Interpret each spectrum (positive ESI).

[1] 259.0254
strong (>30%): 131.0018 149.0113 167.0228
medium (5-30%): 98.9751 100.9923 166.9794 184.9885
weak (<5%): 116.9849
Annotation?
Likely metal adduct ion. Confidence 0.82. tR 354 s.

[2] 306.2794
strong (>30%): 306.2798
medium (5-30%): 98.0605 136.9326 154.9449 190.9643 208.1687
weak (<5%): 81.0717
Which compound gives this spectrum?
Tentatively the lipid FA 16:2 amide of pyrrolidine (C20H35NO, [M+H]+). tR 377 s.

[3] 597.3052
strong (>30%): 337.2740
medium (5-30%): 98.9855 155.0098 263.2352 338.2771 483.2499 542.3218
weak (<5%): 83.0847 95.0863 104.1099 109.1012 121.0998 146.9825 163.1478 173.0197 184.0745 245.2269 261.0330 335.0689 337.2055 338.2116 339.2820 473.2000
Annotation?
Tentatively the lipid LPI 18:2 (C27H49O12P, [M+H]+). Confidence 0.65. tR 381 s.
Peaks: 483.2499: C25H40O7P+ (loss of C2H10O5); 337.2740: C21H37O3+; 245.2269: C18H29+; 155.0098: C3H8O5P+

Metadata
Source given for the study: food metagenome
MS platform: maXis
Preparation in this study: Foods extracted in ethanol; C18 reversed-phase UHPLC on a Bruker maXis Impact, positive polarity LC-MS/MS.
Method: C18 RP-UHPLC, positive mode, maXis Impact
Dose: 10x dilution
Extract: ethanol
Material: food
Project: FOOD Project - Plate 1
MassIVE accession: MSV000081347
